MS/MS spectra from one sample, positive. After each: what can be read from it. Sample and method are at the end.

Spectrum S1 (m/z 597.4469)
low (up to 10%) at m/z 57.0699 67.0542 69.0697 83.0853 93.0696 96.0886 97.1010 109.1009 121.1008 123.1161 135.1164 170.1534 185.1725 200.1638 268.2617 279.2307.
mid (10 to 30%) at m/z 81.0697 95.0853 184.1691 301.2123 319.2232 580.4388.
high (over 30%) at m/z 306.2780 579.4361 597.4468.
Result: Precursor loses H2O to 579.4361. Likely formula C36H62O5 ([M+Na]+, ion C36H62NaO5+). A better scan would help confirm this. Confidence 0.72. Retention 561 s.

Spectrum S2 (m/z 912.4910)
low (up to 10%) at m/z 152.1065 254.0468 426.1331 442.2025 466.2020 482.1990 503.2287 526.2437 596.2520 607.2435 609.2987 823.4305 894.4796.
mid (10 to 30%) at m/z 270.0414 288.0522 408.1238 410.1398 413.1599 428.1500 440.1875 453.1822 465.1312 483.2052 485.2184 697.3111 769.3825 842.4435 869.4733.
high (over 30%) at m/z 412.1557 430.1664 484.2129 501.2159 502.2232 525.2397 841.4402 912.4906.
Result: Low-mass fragments fit 152.1065 C9H14NO+. Retention 562 s.

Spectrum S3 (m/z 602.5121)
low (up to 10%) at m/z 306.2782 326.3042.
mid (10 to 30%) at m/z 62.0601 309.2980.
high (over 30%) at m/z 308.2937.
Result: Peaks explained: 326.3042 C20H40NO2+, 308.2937 C20H38NO+, 306.2782 C20H36NO+, 62.0601 C2H8NO+. Best ion formula, uncertain: C38H68NO4+. Confidence 0.59. Retention 562 s.

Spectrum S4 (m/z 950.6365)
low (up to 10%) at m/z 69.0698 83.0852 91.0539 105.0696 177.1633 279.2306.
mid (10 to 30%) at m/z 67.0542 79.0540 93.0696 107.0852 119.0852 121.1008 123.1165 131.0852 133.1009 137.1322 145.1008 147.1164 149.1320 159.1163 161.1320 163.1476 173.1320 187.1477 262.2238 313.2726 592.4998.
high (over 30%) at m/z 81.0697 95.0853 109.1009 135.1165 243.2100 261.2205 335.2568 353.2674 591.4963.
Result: Low-mass fragments fit 135.1165 C10H15+, 109.1009 C8H13+, 95.0853 C7H11+, 81.0697 C6H9+, 67.0542 C5H7+. Retention 563 s.

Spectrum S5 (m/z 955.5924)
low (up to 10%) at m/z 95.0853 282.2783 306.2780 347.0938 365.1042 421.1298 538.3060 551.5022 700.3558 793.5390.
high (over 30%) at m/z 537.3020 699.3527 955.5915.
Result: Precursor loses C6H10O5 to 793.5390. Fragments: 793.5390 C43H78NaO11+, 699.3527 C33H56NaO14+, 537.3020 C27H46NaO9+, 421.1298 C15H26NaO12+, 365.1042 C12H22NaO11+, 347.0938 C12H20NaO10+. Best ion formula, uncertain: C49H88NaO16+. Confidence 0.54. Retention 563 s.

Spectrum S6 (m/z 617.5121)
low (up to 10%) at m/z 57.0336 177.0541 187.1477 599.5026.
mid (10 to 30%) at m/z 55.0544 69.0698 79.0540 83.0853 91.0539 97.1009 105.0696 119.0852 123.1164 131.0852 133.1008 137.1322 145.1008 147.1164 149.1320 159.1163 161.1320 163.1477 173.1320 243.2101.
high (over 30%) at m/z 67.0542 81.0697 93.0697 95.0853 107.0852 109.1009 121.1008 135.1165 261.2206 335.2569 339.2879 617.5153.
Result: Fragments: 95.0853 C7H11+, 81.0697 C6H9+. Best ion formula, uncertain: C39H69O5+. Confidence 0.70. Retention 563 s.

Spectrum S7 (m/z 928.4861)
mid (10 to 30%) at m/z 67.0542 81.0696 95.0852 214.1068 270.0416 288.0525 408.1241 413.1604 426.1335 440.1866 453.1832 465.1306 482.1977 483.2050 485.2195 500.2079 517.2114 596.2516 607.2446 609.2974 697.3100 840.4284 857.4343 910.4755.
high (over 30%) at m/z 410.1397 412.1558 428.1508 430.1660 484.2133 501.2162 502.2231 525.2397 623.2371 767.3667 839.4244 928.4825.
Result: Precursor loses H2O to 910.4755. Low-mass fragments fit 95.0852 C7H11+, 81.0696 C6H9+, 67.0542 C5H7+. Retention 563 s.

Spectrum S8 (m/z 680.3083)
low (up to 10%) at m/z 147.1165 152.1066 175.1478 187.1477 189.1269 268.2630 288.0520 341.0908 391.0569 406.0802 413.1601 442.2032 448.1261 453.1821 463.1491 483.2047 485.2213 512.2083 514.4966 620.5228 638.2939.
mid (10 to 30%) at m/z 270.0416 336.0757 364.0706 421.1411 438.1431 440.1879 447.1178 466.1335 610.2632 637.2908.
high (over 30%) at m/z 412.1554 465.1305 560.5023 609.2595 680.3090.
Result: Low-mass fragments fit 152.1066 C9H14NO+, 147.1165 C11H15+. Retention 564 s.

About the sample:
Organism or sample type: Alternaria
Instrument: Q Exactive
Material: fungal culture extract
Time: 3 weeks
Method: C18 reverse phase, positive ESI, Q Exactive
Extract: ethyl acetate
Dataset: Chemical and Genetic Fungal Diversity
MassIVE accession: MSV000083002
